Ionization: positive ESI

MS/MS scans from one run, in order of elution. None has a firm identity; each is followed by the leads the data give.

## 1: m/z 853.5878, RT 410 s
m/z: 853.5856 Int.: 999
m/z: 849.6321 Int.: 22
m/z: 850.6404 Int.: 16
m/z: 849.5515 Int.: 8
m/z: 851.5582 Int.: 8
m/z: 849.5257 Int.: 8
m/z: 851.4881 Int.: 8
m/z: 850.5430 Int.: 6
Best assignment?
Ion formula probably C42H86NaO15+. This ion alone may not settle the call.

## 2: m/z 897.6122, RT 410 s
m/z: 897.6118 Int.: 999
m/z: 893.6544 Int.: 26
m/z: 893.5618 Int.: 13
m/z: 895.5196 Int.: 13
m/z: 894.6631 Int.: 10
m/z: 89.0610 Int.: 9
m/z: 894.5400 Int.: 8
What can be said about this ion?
Ion formula probably C44H90NaO16+. This ion alone may not settle the call.

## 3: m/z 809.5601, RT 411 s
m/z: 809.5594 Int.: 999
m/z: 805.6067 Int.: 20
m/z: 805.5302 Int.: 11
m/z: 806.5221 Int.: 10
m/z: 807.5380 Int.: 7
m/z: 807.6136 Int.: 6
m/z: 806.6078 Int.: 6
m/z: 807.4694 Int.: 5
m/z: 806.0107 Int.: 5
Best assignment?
Ion formula probably C43H83KN2O7P+. This ion alone may not settle the call.

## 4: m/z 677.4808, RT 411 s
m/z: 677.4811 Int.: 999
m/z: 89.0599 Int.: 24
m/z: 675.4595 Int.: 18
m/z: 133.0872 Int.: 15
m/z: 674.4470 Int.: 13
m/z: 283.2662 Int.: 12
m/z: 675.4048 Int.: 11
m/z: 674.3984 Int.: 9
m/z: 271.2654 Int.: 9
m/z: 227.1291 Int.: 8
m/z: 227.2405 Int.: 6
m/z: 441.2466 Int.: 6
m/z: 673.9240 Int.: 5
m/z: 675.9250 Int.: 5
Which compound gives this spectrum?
Ion formula probably C34H70NaO11+. This ion alone may not settle the call.

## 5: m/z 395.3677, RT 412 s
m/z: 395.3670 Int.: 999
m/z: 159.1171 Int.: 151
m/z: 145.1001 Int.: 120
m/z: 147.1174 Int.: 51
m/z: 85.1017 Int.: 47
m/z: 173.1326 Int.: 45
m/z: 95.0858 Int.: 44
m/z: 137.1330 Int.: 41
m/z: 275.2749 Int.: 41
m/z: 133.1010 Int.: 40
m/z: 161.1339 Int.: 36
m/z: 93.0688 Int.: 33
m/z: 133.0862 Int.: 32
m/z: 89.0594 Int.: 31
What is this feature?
Ion formula probably C29H47+.
Peaks:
m/z 85.1017 C6H13+
m/z 93.0688 C7H9+
m/z 95.0858 C7H11+
m/z 133.1010 C10H13+
m/z 137.1330 C10H17+
m/z 145.1001 C11H13+
m/z 147.1174 C11H15+
m/z 159.1171 C12H15+
m/z 173.1326 C13H17+
m/z 395.3670 C29H47+ (precursor)

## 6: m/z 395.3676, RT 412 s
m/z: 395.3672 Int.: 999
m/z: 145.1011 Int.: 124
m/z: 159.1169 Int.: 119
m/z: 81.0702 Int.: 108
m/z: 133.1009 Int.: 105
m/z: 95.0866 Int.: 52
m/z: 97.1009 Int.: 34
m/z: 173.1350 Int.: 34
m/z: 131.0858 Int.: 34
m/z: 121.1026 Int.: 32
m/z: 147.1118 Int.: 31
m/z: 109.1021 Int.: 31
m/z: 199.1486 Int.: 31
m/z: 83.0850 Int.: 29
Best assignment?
Ion formula probably C29H47+. Likely class: Steroids and steroid derivatives.
Peaks:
m/z 81.0702 C6H9+
m/z 83.0850 C6H11+
m/z 97.1009 C7H13+
m/z 131.0858 C10H11+
m/z 133.1009 C10H13+
m/z 145.1011 C11H13+
m/z 159.1169 C12H15+
m/z 199.1486 C15H19+
m/z 395.3672 C29H47+ (precursor)
Structure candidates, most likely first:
Ikshusterol, CCC(CCC(C)C1CCC2C3C(O)C=C4CC(O)CCC4(C)C3CCC12C)C(C)C as [M+H-2H2O]+ (0.19)
Stigmast-4-ene-3,6-diol, CCC(CCC(C)C1CCC2C3CC(O)C4=CC(O)CCC4(C)C3CCC12C)C(C)C as [M+H-2H2O]+ (0.04)
CCC(CCC(C)C1CCC2C3C=CC4=CC=CCC4(C)C3CCC12C)C(C)C as [M+H]+ (0.04)
other (0.73)

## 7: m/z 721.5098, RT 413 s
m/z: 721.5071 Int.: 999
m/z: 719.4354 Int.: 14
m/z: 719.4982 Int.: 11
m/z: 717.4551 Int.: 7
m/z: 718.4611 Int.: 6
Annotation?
Ion formula probably C36H74NaO12+. This ion alone may not settle the call.

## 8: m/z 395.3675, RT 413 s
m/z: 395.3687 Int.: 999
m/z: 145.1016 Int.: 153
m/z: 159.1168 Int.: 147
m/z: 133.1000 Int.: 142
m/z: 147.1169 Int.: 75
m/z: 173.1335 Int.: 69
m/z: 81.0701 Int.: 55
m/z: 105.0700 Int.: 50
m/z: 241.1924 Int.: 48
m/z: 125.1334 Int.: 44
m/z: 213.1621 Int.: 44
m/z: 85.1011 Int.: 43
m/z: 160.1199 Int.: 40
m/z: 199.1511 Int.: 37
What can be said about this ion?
Ion formula probably C29H47+. A better scan would help confirm this.
Peaks:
m/z 81.0701 C6H9+
m/z 85.1011 C6H13+
m/z 105.0700 C8H9+
m/z 133.1000 C10H13+
m/z 145.1016 C11H13+
m/z 147.1169 C11H15+
m/z 159.1168 C12H15+
m/z 395.3687 C29H47+ (precursor)
